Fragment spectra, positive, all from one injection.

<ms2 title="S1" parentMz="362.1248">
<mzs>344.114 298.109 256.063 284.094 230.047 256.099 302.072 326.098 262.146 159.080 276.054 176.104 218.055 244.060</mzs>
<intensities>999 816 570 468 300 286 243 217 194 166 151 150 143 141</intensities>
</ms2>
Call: Mass differences fit H2O to 344.114, CH2O2 + H2O to 298.109. Candidate ion formulas, none certain: C17H21N3O4P+ 0.10. RT = 2.7 min

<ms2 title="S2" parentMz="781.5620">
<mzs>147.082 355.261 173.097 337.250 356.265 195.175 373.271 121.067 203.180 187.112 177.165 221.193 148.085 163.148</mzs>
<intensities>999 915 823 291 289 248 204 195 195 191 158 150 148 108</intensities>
<assignment>"C10H11O+" "C24H35O2+" "C12H13O+" "C24H33O+" "" "C13H23O+" "C24H37O3+" "" "C15H23+" "C13H15O+" "C13H21+" "C15H25O+" "" "C12H19+"</assignment>
</ms2>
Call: Ion formula probably C48H77O8+. RT = 5.2 min

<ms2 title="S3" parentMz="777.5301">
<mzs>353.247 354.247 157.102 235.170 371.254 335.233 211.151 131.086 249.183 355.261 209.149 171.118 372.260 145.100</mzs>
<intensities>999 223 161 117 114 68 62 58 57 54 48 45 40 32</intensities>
<assignment>"C24H33O2+" "" "C12H13+" "C15H23O2+" "" "" "C16H19+" "C10H11+" "C16H25O2+" "C24H35O2+" "" "C13H15+" "" ""</assignment>
</ms2>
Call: Ion formula probably C48H73O8+. This scan alone may not settle the call. RT = 4.9 min

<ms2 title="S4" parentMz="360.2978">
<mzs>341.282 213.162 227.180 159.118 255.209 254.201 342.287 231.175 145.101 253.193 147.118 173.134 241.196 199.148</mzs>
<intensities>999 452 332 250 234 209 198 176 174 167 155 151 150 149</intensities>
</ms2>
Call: Candidate ion formulas, none certain: C22H38N3O+ 0.27. RT = 5.1 min

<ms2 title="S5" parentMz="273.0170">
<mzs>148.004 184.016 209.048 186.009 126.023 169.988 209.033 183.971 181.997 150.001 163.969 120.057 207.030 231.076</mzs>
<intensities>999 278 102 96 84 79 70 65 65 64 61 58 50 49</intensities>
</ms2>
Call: Candidate ion formulas, none certain: C9H9N2O6S+ 0.50. The first would be C9H8N2O6S as [M+H]+. RT = 0.3 min

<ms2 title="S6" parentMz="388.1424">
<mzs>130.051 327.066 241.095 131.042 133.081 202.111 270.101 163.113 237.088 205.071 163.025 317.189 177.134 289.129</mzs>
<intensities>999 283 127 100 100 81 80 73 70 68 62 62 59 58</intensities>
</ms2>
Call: No confident match or formula. RT = 3.7 min

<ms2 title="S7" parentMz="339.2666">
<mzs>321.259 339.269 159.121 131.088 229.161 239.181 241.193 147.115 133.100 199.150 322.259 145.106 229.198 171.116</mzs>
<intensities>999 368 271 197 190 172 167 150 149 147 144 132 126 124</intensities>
<assignment>"C24H33+ loss of H2O" "precursor" "" "" "C16H21O+" "C18H23+" "" "" "C10H13+" "C15H19+" "" "" "C17H25+" "C13H15+"</assignment>
</ms2>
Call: Ion formula probably C24H35O+. RT = 5.6 min

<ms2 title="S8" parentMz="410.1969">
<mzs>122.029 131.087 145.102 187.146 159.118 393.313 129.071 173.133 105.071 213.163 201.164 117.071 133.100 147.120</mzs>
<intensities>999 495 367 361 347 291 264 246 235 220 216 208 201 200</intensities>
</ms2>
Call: Not annotated. RT = 5.2 min

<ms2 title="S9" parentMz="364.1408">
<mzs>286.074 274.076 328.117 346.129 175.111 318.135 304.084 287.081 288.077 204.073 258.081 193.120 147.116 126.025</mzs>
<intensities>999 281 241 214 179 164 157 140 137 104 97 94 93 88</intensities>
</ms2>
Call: Mass differences fit H2O to 346.129, CH2O2 to 318.135. RT = 3.1 min

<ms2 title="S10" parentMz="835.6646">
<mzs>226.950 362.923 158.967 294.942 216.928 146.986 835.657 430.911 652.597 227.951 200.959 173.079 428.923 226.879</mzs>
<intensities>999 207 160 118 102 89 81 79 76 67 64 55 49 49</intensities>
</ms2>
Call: Ion formula probably C47H93N2NaO6P+. This scan alone may not settle the call. RT = 10.0 min

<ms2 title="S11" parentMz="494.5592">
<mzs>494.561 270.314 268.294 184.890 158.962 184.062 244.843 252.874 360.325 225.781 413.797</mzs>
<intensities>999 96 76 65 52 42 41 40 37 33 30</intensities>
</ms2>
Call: Ion formula probably C34H72N+. This scan alone may not settle the call. RT = 8.2 min

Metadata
Source given for the study: animalia
MS platform: maXis
Preparation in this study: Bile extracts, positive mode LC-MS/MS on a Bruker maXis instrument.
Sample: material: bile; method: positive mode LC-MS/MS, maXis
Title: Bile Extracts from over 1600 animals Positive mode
